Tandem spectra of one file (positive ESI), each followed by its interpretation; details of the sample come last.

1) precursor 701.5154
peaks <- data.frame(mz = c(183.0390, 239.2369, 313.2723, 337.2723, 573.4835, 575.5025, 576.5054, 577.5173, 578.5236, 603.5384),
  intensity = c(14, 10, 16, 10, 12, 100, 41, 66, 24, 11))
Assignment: [M+H]+ of C39H73O8P; a weak lead is 1-palmitoyl-2-linoleoyl-glycero-3-phosphoethanol, CCCCCC=CCC=CCCCCCCCC(=O)OC(COC(=O)CCCCCCCCCCCCCCC)COP(=O)(O)OCC or something close to it. Retention time: 584 s.
Structure candidates for C39H73O8P [M+H]+, most likely first: 1-palmitoyl-2-linoleoyl-glycero-3-phosphoethanol, CCCCCC=CCC=CCCCCCCCC(=O)OC(COC(=O)CCCCCCCCCCCCCCC)COP(=O)(O)OCC (0.54); CCCCCC=CCC=CCCCCCCCC(=O)OCC(COP(=O)(O)OCC)OC(=O)CCCCCCCCCCCCCCC (0.13); CCCCCC=CCC=CCCCCCCCC(=O)OC(COC(=O)C(C)CCCCCCCCCCCCC)COP(=O)(O)OCC (0.03); other (0.30)
Assigned peaks: 239.2369 = C16H31O+; 313.2723 = C19H37O3+; 337.2723 = C21H37O3+; 575.5025 = C37H67O4+ (loss of C2H7O4P); 577.5173 = C37H69O4+ (loss of C2H5O4P)

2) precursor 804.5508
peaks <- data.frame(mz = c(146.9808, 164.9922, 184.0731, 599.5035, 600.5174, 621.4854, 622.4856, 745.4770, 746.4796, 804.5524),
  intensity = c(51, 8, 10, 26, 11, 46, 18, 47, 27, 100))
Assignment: Tentatively the lipid PC 36:4 (C44H80NO8P, [M+Na]+). Retention time: 574 s.
Assigned peaks: 146.9808 = C2H5NaO4P+; 164.9922 = C2H7NaO5P+; 745.4770 = C41H71NaO8P+ (loss of C3H9N); 804.5524 = C44H80NNaO8P+ precursor

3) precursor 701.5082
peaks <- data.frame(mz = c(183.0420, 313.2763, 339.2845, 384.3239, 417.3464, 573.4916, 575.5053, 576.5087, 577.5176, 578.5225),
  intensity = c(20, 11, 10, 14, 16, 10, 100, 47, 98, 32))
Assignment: [M+H]+ of C39H73O8P; probably 1-palmitoyl-2-linoleoyl-glycero-3-phosphoethanol, CCCCCC=CCC=CCCCCCCCC(=O)OC(COC(=O)CCCCCCCCCCCCCCC)COP(=O)(O)OCC or a near isomer. Class: Glycerophospholipids. This scan alone may not settle the call. Retention time: 581 s.
Structure candidates for C39H73O8P [M+H]+, most likely first: 1-palmitoyl-2-linoleoyl-glycero-3-phosphoethanol, CCCCCC=CCC=CCCCCCCCC(=O)OC(COC(=O)CCCCCCCCCCCCCCC)COP(=O)(O)OCC (0.17); CCCCCC=CCC=CCCCCCCCC(=O)OCC(COP(=O)(O)OCC)OC(=O)CCCCCCCCCCCCCCC (0.06); CCCCCCCC=CCCCCCCCC(=O)OCC(COP(=O)(O)OCC)OC(=O)CCCCCCCC=CCCCCCCC (0.06); CCCCCC=CCCCCCCCC(=O)OCC(COP(=O)(O)OCC)OC(=O)CCCCCCCC=CCCCCCCCCC (0.03); other (0.68)
Assigned peaks: 183.0420 = C5H12O5P+; 575.5053 = C37H67O4+ (loss of C2H7O4P); 577.5176 = C37H69O4+ (loss of C2H5O4P)

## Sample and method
Instrument: maXis
This injection: run type: blank; method: C18 RP-UHPLC positive maXis
Dataset: GFOP - Food - Plate16 fruit/veg
Accession: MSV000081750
